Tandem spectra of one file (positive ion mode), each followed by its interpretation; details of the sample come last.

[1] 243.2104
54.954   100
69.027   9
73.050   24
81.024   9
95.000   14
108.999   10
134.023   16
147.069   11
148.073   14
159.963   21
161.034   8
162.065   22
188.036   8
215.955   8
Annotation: Best ion formula, uncertain: C18H27+. A better scan would help confirm this. Much of the strong signal is not assigned to this ion. RT = 42.0 min

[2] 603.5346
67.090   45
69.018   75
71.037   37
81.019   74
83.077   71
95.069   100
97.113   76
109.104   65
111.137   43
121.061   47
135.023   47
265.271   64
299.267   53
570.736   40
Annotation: Best ion formula, uncertain: C39H71O4+. A better scan would help confirm this. Much of the strong signal is not assigned to this ion. RT = 42.0 min

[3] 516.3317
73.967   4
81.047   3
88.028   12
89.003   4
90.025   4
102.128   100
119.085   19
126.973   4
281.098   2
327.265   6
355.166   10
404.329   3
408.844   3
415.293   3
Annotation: Not annotated. RT = 42.0 min

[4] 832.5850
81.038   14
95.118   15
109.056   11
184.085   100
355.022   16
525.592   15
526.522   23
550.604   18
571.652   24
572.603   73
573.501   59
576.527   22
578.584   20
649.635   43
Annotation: Probably PC 40:7, C48H82NO8P, as [M+H]+. A better scan would help confirm this. (p = 0.80). RT = 42.0 min.
Peak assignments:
  578.584 C38H76NO2+

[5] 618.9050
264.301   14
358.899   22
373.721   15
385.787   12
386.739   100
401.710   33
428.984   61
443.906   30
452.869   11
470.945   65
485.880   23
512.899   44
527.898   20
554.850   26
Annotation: Reads as inorganic or metal-containing ion. (p = 0.65). RT = 42.0 min

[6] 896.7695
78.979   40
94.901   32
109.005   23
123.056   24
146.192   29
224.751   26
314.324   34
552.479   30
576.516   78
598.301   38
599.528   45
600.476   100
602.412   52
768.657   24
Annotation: Ion formula C57H102NO6+; adduct and structure open. Much of the strong signal is not assigned to this ion. RT = 42.0 min

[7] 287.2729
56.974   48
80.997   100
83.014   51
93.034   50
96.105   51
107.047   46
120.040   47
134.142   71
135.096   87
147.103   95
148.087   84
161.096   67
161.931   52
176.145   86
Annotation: Ion formula C21H35+; adduct and structure open. A better scan would help confirm this. Much of the strong signal is not assigned to this ion. RT = 42.0 min

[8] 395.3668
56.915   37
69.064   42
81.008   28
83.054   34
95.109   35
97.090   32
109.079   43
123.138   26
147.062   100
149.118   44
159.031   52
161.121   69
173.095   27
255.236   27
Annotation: Not annotated. RT = 42.0 min

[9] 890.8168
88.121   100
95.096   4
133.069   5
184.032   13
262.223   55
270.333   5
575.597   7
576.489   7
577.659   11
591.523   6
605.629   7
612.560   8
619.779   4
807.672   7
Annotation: Best ion formula, uncertain: C56H108NO6+. Much of the strong signal is not assigned to this ion. RT = 42.0 min

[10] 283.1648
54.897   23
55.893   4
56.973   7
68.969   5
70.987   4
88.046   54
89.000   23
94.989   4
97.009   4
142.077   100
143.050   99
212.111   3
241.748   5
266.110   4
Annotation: Best ion formula, uncertain: C14H23N2O4+. A better scan would help confirm this. RT = 42.0 min

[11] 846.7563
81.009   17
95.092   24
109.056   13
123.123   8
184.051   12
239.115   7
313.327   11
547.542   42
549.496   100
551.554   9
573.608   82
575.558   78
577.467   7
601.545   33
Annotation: Ion formula C53H100NO6+; adduct and structure open. A better scan would help confirm this. RT = 42.0 min

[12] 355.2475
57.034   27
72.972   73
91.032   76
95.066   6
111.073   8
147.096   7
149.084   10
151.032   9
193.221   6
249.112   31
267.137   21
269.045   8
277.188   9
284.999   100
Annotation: Reads as siloxane background ion. A better scan would help confirm this. (p = 0.93). RT = 42.0 min

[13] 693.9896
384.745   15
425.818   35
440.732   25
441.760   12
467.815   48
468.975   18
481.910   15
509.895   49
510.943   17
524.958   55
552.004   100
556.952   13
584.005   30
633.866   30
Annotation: Reads as inorganic or metal-containing ion. (p = 0.65). RT = 42.0 min

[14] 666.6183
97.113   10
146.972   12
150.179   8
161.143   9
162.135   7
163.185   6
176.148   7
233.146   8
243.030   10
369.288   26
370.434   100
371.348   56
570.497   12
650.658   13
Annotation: Ion formula C45H80NO2+; adduct and structure open. A better scan would help confirm this. Much of the strong signal is not assigned to this ion. RT = 42.0 min

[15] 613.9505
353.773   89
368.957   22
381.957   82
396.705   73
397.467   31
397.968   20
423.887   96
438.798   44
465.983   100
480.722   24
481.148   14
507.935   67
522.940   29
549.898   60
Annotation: Reads as inorganic or metal-containing ion. (p = 0.65). RT = 42.0 min

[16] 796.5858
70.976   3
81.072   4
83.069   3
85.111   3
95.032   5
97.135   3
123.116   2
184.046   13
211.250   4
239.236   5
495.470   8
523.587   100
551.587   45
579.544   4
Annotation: Ion formula C45H83NO8P+; adduct and structure open. A better scan would help confirm this. RT = 42.0 min

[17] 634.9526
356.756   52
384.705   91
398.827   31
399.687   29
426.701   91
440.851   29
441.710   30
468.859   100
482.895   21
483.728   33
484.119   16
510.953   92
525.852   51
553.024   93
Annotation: Reads as inorganic or metal-containing ion. (p = 0.65). RT = 42.0 min

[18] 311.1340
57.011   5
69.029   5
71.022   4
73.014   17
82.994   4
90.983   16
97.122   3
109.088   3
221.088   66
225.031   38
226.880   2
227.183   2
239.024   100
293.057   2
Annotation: Reads as siloxane background ion. A better scan would help confirm this. (p = 0.93). RT = 42.0 min

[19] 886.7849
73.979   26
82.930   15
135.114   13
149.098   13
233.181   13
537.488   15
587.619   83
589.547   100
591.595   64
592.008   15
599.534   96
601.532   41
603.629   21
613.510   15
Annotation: Best ion formula, uncertain: C56H104NO6+. RT = 42.0 min

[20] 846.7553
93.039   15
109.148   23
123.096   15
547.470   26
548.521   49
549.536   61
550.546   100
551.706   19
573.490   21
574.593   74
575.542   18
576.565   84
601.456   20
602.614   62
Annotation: Best ion formula, uncertain: C53H100NO6+. RT = 42.1 min

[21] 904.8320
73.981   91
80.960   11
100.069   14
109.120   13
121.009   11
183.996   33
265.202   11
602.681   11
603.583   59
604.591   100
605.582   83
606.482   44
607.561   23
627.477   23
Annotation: Best ion formula, uncertain: C57H110NO6+. RT = 42.1 min

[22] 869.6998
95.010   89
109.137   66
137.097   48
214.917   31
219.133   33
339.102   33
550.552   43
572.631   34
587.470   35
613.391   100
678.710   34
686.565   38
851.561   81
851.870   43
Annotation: Best ion formula, uncertain: C53H98KO6+. Another ion of the same compound would help confirm this. RT = 42.1 min

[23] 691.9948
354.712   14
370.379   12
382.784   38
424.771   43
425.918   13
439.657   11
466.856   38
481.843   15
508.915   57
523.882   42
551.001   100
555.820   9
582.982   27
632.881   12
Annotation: Reads as inorganic or metal-containing ion. (p = 0.65). RT = 42.1 min

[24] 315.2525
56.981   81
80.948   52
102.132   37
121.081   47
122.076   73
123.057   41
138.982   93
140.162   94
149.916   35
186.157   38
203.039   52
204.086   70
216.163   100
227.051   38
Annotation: Best ion formula, uncertain: C18H35O4+. A better scan would help confirm this. Much of the strong signal is not assigned to this ion. RT = 42.1 min

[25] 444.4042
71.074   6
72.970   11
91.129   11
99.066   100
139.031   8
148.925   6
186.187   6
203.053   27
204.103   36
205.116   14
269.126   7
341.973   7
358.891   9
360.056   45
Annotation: Ion formula C26H54NO4+; adduct and structure open. A better scan would help confirm this. RT = 42.1 min

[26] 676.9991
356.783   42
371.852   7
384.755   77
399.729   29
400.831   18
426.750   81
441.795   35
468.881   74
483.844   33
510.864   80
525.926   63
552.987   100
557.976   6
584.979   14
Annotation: Reads as inorganic or metal-containing ion. (p = 0.65). RT = 42.1 min

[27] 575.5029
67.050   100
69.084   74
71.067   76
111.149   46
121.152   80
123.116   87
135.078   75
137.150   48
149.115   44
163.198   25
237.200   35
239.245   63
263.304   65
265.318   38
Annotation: Ion formula C37H67O4+; adduct and structure open. A better scan would help confirm this. RT = 42.1 min

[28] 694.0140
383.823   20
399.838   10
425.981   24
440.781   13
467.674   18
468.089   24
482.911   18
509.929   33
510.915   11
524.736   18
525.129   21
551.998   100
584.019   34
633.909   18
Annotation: Reads as inorganic or metal-containing ion. (p = 0.65). RT = 42.1 min

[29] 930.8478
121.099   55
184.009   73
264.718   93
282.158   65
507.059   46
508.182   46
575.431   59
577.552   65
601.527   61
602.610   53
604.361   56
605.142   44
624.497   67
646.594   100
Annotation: Ion formula C59H112NO6+; adduct and structure open. RT = 42.1 min

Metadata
Organism or sample type: Homo sapiens
MS platform: Orbitrap Eclipse
Material: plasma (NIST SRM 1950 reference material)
Method: MS/MS in quadrupole linear ion trap
Study: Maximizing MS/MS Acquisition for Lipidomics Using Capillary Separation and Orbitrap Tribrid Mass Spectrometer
